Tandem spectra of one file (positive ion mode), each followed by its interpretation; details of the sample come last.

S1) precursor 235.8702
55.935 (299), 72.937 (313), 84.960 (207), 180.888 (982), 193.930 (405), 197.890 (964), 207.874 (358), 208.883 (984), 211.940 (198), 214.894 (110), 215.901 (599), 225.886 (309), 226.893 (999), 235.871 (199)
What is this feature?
Reads as inorganic or metal-containing ion. Estimated probability 0.80. It comes off at 12.1 min.

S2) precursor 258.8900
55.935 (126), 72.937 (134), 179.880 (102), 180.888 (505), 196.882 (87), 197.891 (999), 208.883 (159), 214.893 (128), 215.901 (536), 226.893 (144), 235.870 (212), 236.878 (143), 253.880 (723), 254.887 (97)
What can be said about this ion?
Reads as inorganic or metal-containing ion. Estimated probability 0.80. It comes off at 12.2 min.

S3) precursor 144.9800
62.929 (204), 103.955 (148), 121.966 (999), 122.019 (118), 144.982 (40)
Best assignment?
Reads as inorganic or metal-containing ion. Estimated probability 0.80. It comes off at 12.1 min.

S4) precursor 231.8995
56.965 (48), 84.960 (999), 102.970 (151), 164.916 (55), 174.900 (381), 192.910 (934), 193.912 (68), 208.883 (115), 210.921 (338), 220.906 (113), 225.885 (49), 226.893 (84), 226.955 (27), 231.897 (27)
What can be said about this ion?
Reads as inorganic or metal-containing ion. Estimated probability 0.80. It comes off at 12.2 min.

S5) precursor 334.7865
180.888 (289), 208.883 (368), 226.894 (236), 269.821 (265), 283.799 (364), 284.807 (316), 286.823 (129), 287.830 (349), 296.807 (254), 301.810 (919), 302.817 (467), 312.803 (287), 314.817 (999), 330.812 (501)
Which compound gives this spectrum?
Reads as inorganic or metal-containing ion. Estimated probability 0.80. It comes off at 12.1 min.

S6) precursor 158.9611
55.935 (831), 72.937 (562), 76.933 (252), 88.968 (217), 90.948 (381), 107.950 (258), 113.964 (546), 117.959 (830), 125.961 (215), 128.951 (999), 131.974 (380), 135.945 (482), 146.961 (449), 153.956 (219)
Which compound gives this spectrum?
Reads as inorganic or metal-containing ion. Estimated probability 0.80. It comes off at 12.1 min.

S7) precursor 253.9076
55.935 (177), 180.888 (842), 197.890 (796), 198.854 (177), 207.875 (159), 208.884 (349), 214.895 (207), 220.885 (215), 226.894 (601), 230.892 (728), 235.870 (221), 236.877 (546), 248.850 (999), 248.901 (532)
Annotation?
Reads as inorganic or metal-containing ion. Estimated probability 0.80. It comes off at 12.2 min.

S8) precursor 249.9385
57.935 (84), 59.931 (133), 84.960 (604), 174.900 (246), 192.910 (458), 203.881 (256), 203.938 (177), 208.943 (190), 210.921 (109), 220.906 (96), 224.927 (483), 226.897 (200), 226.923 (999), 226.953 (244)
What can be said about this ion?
Reads as inorganic or metal-containing ion. Estimated probability 0.80. It comes off at 12.1 min.

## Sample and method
Sample origin: Mus musculus
Instrument: Q Exactive
Preparation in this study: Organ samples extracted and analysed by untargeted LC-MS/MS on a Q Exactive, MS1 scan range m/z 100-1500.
Material: lung
Sex: female
Dataset: ABX 3D Mouse Plates 22-28
Keywords: 3DMouse
